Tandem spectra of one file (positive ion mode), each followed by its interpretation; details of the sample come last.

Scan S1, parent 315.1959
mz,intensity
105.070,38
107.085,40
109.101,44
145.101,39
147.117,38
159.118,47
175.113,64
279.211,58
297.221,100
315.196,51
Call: The ion is C20H27O3+. RT = 206 s.
Assigned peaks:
- 105.070: C8H9+
- 107.085: C8H11+
- 109.101: C8H13+
- 145.101: C11H13+
- 159.118: C12H15+
- 175.113: C12H15O+
- 315.196: C20H27O3+ precursor

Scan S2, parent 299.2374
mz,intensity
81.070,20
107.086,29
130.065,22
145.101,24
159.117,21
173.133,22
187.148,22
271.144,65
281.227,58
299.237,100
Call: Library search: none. No confident formula. Precursor loses H2O to 281.227. Low-mass fragments fit 173.133 C13H17+, 159.117 C12H15+, 145.101 C11H13+, 107.086 C8H11+, 81.070 C6H9+. RT = 207 s

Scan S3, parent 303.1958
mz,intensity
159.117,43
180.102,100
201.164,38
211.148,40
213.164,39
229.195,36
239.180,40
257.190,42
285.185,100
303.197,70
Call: The ion is C19H27O3+. RT = 208 s.
Assigned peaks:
- 159.117: C12H15+
- 201.164: C15H21+
- 211.148: C16H19+ (loss of C3H8O3)
- 213.164: C16H21+ (loss of C3H6O3)
- 229.195: C17H25+ (loss of C2H2O3)
- 239.180: C18H23+ (loss of CH2O2 + H2O)
- 257.190: C18H25O+ (loss of CH2O2)
- 285.185: C19H25O2+ (loss of H2O)
- 303.197: C19H27O3+ precursor

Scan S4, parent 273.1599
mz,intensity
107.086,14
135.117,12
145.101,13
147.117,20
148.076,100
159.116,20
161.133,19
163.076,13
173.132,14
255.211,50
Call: Ion formula probably C16H21N2O2+. A better scan would help confirm this. RT = 214 s.
Assigned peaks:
- 107.086: C8H11+
- 145.101: C11H13+
- 148.076: C9H10NO+
- 159.116: C12H15+
- 161.133: C12H17+
- 163.076: C10H11O2+
- 173.132: C13H17+

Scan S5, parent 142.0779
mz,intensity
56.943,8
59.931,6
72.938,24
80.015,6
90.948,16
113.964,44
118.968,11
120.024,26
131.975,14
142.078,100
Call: Likely inorganic or metal-containing ion. RT = 216 s

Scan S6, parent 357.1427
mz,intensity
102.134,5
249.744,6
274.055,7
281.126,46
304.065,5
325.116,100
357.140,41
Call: Likely formula C17H22N2O5 ([M+Na]+, ion C17H22N2NaO5+). A better scan would help confirm this. RT = 217 s.
Assigned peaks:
- 281.126: C15H18N2NaO2+ (loss of C2H4O3)
- 325.116: C16H18N2NaO4+ (loss of CH4O)
- 357.140: C17H22N2NaO5+ precursor

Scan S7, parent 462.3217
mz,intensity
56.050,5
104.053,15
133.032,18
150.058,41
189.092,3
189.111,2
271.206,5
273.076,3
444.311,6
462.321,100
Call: Ion formula probably C27H44NO5+. A better scan would help confirm this. RT = 218 s

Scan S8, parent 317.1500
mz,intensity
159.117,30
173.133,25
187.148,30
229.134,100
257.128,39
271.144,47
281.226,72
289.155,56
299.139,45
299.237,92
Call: Likely formula C17H20N2O4 ([M+H]+, ion C17H21N2O4+). Class: Tetrapyrroles and derivatives. A better scan would help confirm this. RT = 219 s.
Assigned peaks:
- 159.117: C12H15+
- 173.133: C13H17+
- 187.148: C14H19+
- 229.134: C14H17N2O+ (loss of C3H4O3)
- 257.128: C15H17N2O2+ (loss of C2H4O2)
- 271.144: C16H19N2O2+ (loss of CH2O2)
- 289.155: C16H21N2O3+ (loss of CO)
- 299.139: C17H19N2O3+ (loss of H2O)
Candidates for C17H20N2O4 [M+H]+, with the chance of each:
- 9% CCC1=C(C)C(=O)NC1=Cc1[nH]c(C=O)c(CCC(=O)O)c1C (in silico)
- 4% CCC1=C(C)C(=Cc2[nH]c(C=O)c(CCC(=O)O)c2C)NC1=O (in silico)
- 87% something else

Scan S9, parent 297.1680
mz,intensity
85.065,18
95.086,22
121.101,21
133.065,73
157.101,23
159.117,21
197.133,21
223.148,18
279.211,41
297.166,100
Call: Ion formula probably C14H26NaO5+. This spectrum alone may not be enough to confirm it. RT = 220 s.
Assigned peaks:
- 85.065: C5H9O+
- 95.086: C7H11+
- 133.065: C9H9O+
- 157.101: C12H13+
- 159.117: C12H15+
- 297.166: C14H26NaO5+ precursor

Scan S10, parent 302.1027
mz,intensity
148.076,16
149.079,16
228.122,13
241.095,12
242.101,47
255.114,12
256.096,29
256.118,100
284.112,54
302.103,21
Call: Ion formula probably C16H16NO5+. A better scan would help confirm this. Much of the strong signal is not assigned to this ion. RT = 220 s

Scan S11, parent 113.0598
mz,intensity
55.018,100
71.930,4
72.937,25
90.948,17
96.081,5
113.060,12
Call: The ion is C6H9O2+. A better scan would help confirm this. RT = 220 s.
Assigned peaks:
- 55.018: C3H3O+ (loss of C3H6O)
- 113.060: C6H9O2+ precursor
Candidates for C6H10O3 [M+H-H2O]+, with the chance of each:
- 8% 2-hydroxypropyl prop-2-enoate, C=CC(=O)OCC(C)O
- 3% 3-hydroxypropyl prop-2-enoate, C=CC(=O)OCCCO
- 89% something else

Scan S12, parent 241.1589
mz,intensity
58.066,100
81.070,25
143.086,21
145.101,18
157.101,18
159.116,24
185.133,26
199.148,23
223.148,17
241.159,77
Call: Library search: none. No confident formula. Precursor loses H2O to 223.148, C2H2O to 199.148. Low-mass fragments fit 159.116 C12H15+, 157.101 C12H13+, 145.101 C11H13+, 143.086 C11H11+, 81.070 C6H9+. RT = 227 s

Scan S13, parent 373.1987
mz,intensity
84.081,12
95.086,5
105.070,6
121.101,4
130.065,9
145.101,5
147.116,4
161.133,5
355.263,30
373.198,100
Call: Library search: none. No confident formula. Low-mass fragments fit 161.133 C12H17+, 145.101 C11H13+, 130.065 C9H8N+, 105.070 C8H9+, 95.086 C7H11+, 84.081 C5H10N+. Possible markers: 130.065 (indole methylene), 84.081 (lysine or pipecolate immonium). RT = 228 s

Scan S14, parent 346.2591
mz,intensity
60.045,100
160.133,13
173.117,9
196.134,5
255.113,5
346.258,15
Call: Ion formula probably C18H36NO5+. A better scan would help confirm this. RT = 229 s.
Assigned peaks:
- 60.045: C2H6NO+
- 160.133: C8H18NO2+
- 173.117: C9H17O3+
- 346.258: C18H36NO5+ precursor

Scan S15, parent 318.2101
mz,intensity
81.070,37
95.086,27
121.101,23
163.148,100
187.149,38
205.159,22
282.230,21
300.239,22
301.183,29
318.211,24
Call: Likely formula C16H28O3S ([M+NH4]+, ion C16H32NO3S+). RT = 230 s.
Assigned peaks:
- 81.070: C6H9+
- 95.086: C7H11+
- 163.148: C12H19+
- 187.149: C14H19+
- 205.159: C14H21O+
- 301.183: C16H29O3S+ (loss of NH3)
- 318.211: C16H32NO3S+ precursor

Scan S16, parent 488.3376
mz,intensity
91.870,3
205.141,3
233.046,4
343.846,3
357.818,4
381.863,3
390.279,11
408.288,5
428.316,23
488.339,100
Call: Ion formula probably C29H46NO5+. RT = 231 s.
Assigned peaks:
- 390.279: C27H36NO+ (loss of C2H10O4)
- 408.288: C24H40O5+•
- 428.316: C27H42NO3+ (loss of C2H4O2)
- 488.339: C29H46NO5+ precursor

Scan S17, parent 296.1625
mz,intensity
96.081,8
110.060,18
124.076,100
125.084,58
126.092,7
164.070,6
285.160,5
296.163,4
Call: Ion formula probably C14H27KNO3+. Another ion of the same compound would help confirm this. RT = 232 s.
Assigned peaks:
- 96.081: C6H10N+
- 110.060: C6H8NO+
- 124.076: C7H10NO+
- 296.163: C14H27KNO3+ precursor

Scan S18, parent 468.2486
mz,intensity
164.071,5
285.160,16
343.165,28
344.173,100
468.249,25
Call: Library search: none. Candidate ion formulas, none certain: C22H40NNaO6P+ (score 0.13, explains 84%). RT = 233 s

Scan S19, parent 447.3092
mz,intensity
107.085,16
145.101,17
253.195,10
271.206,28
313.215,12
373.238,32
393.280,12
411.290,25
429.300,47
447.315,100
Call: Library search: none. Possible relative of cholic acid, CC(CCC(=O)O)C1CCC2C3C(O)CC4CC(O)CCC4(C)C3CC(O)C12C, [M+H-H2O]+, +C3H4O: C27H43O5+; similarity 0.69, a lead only. Candidate ion formulas, none certain: C27H43O5+ (score 0.88, explains 83%). Assuming C27H43O5+: fragment formulas: 429.300 C27H41O4+, 411.290 C27H39O3+, 393.280 C27H37O2+, 373.238 C23H33O4+, 271.206 C19H27O+, 253.195 C19H25+, 145.101 C11H13+, 107.085 C8H11+. Precursor loses H2O to 429.300. RT = 234 s

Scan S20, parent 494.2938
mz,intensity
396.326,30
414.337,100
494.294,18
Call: Likely formula C27H43NO5S ([M+H]+, ion C27H44NO5S+). RT = 237 s.
Assigned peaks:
- 396.326: C27H42NO+ (loss of H2O4S)
- 414.337: C27H44NO2+ (loss of SO3)
- 494.294: C27H44NO5S+ precursor
Candidates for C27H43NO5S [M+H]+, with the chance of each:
- 10% CC1CCC2C(C)C3CCC4C(CC5C4CC(=O)C4CC(OS(=O)(=O)O)CCC45C)C3CN2C1 (in silico)
- 3% CC1CCC2C(C)C3CCC4C(CC5C4CC(OS(=O)(=O)O)C4CC(=O)CCC45C)C3CN2C1 (in silico)
- 87% something else

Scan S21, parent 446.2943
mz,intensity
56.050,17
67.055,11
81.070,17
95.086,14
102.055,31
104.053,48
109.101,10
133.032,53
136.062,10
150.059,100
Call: Likely formula C23H43NO5S ([M+H]+, ion C23H44NO5S+). Class: Carboxylic acids and derivatives. RT = 239 s.
Assigned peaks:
- 56.050: C3H6N+
- 67.055: C5H7+
- 81.070: C6H9+
- 95.086: C7H11+
- 102.055: C4H8NO2+
- 104.053: C4H10NS+
- 109.101: C8H13+
- 133.032: C5H9O2S+
- 150.059: C5H12NO2S+

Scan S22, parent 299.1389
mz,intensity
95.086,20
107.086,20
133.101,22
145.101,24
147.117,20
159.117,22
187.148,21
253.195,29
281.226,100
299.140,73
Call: The ion is C17H19N2O3+. Another ion of the same compound would help confirm this. RT = 245 s.
Assigned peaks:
- 95.086: C7H11+
- 107.086: C8H11+
- 145.101: C11H13+
- 159.117: C12H15+
- 187.148: C14H19+
- 299.140: C17H19N2O3+ precursor

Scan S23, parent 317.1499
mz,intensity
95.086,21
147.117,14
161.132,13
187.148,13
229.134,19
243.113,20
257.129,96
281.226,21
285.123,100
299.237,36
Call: Ion formula probably C17H21N2O4+. RT = 249 s.
Assigned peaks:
- 95.086: C7H11+
- 161.132: C12H17+
- 187.148: C14H19+
- 229.134: C14H17N2O+ (loss of C3H4O3)
- 243.113: C14H15N2O2+ (loss of C3H6O2)
- 257.129: C15H17N2O2+ (loss of C2H4O2)
- 285.123: C16H17N2O3+ (loss of CH4O)

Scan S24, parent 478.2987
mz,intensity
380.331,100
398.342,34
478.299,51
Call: Ion formula probably C27H44NO4S+. RT = 252 s.
Assigned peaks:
- 380.331: C27H42N+ (loss of H2O4S)
- 398.342: C27H44NO+ (loss of SO3)
- 478.299: C27H44NO4S+ precursor

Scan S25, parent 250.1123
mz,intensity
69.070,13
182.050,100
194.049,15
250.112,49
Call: [M+H]+ of C11H15N5S; best candidate, uncertain: N-(3-methylbut-2-enyl)-2-methylsulfanyl-7H-purin-6-amine, CSc1nc(NCC=C(C)C)c2[nH]cnc2n1. RT = 254 s.
Assigned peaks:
- 69.070: C5H9+
- 182.050: C6H8N5S+ (loss of C5H8)
- 194.049: C7H8N5S+ (loss of C4H8)
- 250.112: C11H16N5S+ precursor
Candidates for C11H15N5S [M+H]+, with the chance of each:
- 62% N-(3-methylbut-2-enyl)-2-methylsulfanyl-7H-purin-6-amine, CSc1nc(NCC=C(C)C)c2[nH]cnc2n1
- 38% something else

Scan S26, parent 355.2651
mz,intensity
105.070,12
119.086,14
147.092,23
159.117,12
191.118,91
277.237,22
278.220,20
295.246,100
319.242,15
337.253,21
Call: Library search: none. No confident formula. Low-mass fragments fit 159.117 C12H15+, 147.092 C9H11N2+, 119.086 C9H11+, 105.070 C8H9+. RT = 254 s

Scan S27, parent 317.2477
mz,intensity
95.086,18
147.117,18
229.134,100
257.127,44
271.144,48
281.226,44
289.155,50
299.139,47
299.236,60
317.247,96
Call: Likely formula C21H32O2 ([M+H]+, ion C21H33O2+). RT = 256 s.
Assigned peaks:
- 95.086: C7H11+
- 281.226: C21H29+ (loss of 2 H2O)
- 299.236: C21H31O+ (loss of H2O)
- 317.247: C21H33O2+ precursor
Candidates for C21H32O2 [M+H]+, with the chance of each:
- 13% 5beta-pregnan-3,20-dione, CC(=O)C1CCC2C3CCC4CC(=O)CCC4(C)C3CCC12C
- 87% something else

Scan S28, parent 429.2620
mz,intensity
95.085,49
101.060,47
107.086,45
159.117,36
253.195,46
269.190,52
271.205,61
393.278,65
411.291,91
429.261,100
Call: Likely formula C24H38O5 ([M+Na]+, ion C24H38NaO5+). RT = 256 s.
Assigned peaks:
- 95.085: C7H11+
- 101.060: C5H9O2+
- 107.086: C8H11+
- 159.117: C12H15+
- 253.195: C19H25+
- 269.190: C19H25O+
- 271.205: C19H27O+
- 429.261: C24H38NaO5+ precursor
Candidates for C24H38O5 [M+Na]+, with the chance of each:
- 14% 3-alpha-7-beta-12-keto, CC(CCC(=O)O)C1CCC2C3C(O)CC4CC(O)CCC4(C)C3CC(=O)C12C
- 86% something else

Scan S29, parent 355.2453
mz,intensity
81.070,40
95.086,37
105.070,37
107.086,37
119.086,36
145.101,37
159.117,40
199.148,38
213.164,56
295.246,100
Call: Ion formula probably C18H36NaO5+. Another ion of the same compound would help confirm this. RT = 257 s.
Assigned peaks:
- 81.070: C6H9+
- 95.086: C7H11+
- 105.070: C8H9+
- 107.086: C8H11+
- 119.086: C9H11+
- 145.101: C11H13+
- 159.117: C12H15+
- 199.148: C15H19+
- 213.164: C16H21+

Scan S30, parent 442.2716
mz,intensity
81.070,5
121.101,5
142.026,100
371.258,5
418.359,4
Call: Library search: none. Candidate ion formulas, none certain: C23H41NO5P+ (score 0.71, explains 67%). Top candidate: [M+H]+ of C23H40NO5P. Assuming C23H41NO5P+: main product ions: 142.026 C2H9NO4P+, 81.070 C6H9+. RT = 258 s

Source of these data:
Source given for the study: environmental samples
Acquired on: Q Exactive
Method: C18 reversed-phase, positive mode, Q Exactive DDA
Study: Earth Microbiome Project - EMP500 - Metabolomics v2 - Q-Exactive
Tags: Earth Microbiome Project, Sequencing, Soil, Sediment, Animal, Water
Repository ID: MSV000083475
